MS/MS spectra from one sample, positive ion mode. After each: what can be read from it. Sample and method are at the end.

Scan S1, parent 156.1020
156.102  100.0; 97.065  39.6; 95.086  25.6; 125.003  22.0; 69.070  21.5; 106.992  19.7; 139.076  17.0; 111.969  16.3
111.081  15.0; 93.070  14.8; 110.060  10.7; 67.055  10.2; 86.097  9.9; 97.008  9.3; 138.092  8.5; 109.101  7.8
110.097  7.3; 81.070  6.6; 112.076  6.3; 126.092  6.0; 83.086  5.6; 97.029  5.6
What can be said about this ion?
C8H14NO2+; most likely C8H13NO2 as [M+H]+. No structure assigned. tR 2.6 min.
Annotated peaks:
  156.102 C8H14NO2+ precursor
  139.076 C8H11O2+
  138.092 C8H12NO+
  126.092 C7H12NO+
  112.076 C6H10NO+
  111.081 C7H11O+
  110.097 C7H12N+
  110.060 C6H8NO+
  97.065 C6H9O+
  97.029 C5H5O2+
  95.086 C7H11+
  93.070 C7H9+
  86.097 C5H12N+
  83.086 C6H11+
  81.070 C6H9+
  69.070 C5H9+
  67.055 C5H7+

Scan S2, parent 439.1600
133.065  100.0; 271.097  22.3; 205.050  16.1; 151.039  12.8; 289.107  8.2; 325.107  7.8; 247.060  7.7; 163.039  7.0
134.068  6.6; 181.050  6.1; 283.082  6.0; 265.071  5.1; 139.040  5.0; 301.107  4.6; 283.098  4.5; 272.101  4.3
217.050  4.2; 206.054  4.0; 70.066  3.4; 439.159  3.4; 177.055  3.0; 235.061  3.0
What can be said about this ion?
C21H27O10+; most likely C21H26O10 as [M+H]+. No structure assigned. tR 2.6 min.
Structure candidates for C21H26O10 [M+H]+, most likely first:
  OCC1OC(c2c(O)cc(O)c(CC(O)Cc3cccc(O)c3)c2O)C(O)C(O)C1O (in silico) (15%)
  not listed (85%)
Annotated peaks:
  439.159 C21H27O10+ precursor
  325.107 C19H17O5+
  301.107 C17H17O5+
  289.107 C16H17O5+
  283.082 C13H15O7+
  271.097 C16H15O4+
  265.071 C13H13O6+
  247.060 C13H11O5+
  217.050 C12H9O4+
  205.050 C11H9O4+
  181.050 C9H9O4+
  163.039 C9H7O3+
  151.039 C8H7O3+
  139.040 C7H7O3+
  133.065 C9H9O+

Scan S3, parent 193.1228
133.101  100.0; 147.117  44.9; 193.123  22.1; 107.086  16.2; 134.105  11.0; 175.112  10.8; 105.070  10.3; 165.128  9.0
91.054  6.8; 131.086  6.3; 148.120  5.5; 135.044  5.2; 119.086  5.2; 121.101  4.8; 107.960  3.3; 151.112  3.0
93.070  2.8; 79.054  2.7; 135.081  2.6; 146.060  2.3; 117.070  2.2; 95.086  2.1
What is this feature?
[M+H-H2O]+ of C12H18O3, probably Jasmonic acid, CCC=CCC1C(=O)CCC1CC(=O)O. tR 2.6 min.
Structure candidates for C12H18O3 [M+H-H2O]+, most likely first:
  Jasmonic acid, CCC=CCC1C(=O)CCC1CC(=O)O (75%)
  not listed (25%)
Annotated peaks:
  193.123 C12H17O2+ precursor
  175.112 C12H15O+
  165.128 C11H17O+
  147.117 C11H15+
  135.044 C8H7O2+
  133.101 C10H13+
  131.086 C10H11+
  121.101 C9H13+
  119.086 C9H11+
  107.086 C8H11+
  105.070 C8H9+
  91.054 C7H7+

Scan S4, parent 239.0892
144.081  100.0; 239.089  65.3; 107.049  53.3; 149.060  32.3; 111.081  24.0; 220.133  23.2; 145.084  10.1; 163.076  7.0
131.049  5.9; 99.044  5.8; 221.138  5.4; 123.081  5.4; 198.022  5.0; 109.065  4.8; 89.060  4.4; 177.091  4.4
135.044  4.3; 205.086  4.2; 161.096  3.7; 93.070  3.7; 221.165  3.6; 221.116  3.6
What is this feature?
Best ion formula, uncertain: C10H16NaO5+. This ion alone may not settle the call. tR 2.6 min.

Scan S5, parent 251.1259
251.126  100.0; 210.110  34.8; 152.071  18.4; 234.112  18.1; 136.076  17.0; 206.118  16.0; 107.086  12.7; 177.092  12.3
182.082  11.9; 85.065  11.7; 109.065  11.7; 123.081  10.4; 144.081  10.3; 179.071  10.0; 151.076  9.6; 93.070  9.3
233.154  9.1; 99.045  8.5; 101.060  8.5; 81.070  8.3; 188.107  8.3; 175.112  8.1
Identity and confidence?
Low-mass fragments fit 144.081 C10H10N+, 123.081 C8H11O+, 109.065 C7H9O+, 107.086 C8H11+, 101.060 C5H9O2+, 99.045 C5H7O2+, 93.070 C7H9+, 85.065 C5H9O+, 81.070 C6H9+. No confident formula. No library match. tR 2.5 min.

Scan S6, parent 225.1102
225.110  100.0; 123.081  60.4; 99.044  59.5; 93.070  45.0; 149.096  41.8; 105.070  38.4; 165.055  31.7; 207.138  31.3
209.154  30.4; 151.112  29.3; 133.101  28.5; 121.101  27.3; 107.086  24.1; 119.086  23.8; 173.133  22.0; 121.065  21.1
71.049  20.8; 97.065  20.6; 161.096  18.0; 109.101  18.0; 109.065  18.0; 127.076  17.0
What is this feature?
Best ion formula, uncertain: C10H18NaO4+. The call may need more than this one scan. tR 2.5 min.
Annotated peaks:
  225.110 C10H18NaO4+ precursor
  151.112 C10H15O+
  149.096 C10H13O+
  133.101 C10H13+
  127.076 C7H11O2+
  123.081 C8H11O+
  121.101 C9H13+
  121.065 C8H9O+
  119.086 C9H11+
  109.101 C8H13+
  109.065 C7H9O+
  107.086 C8H11+
  105.070 C8H9+
  99.044 C5H7O2+
  97.065 C6H9O+
  93.070 C7H9+
  71.049 C4H7O+

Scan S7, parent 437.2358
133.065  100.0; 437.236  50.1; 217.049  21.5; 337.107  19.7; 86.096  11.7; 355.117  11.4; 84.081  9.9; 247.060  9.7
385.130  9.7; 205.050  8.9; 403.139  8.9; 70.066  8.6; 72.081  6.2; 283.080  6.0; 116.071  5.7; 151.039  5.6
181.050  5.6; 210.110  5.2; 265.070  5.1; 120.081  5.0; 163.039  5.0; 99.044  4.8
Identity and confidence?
Low-mass fragments fit 120.081 C8H10N+, 116.071 C5H10NO2+, 86.096 C5H12N+, 84.081 C5H10N+, 72.081 C4H10N+, 70.066 C4H8N+. No confident formula. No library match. tR 2.5 min.

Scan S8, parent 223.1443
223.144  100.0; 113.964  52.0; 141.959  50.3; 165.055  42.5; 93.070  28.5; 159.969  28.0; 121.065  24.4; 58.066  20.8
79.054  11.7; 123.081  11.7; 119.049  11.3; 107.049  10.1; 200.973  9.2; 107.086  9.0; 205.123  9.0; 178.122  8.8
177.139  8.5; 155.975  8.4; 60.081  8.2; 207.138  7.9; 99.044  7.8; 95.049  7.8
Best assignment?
Best ion formula, uncertain: C12H19N2O2+. The call may need more than this one scan. tR 2.6 min.
Annotated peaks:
  223.144 C12H19N2O2+ precursor
  178.122 C11H16NO+
  177.139 C11H17N2+
  123.081 C8H11O+
  121.065 C8H9O+
  119.049 C8H7O+
  107.086 C8H11+
  107.049 C7H7O+
  99.044 C5H7O2+
  95.049 C6H7O+
  93.070 C7H9+
  79.054 C6H7+
  60.081 C3H10N+
  58.066 C3H8N+

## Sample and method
Organism or sample type: Homo sapiens
Mass spectrometer: Q Exactive
Study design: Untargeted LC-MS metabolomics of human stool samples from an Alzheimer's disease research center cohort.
Material: stool
Data set: U19 Stanford ADRC Samples
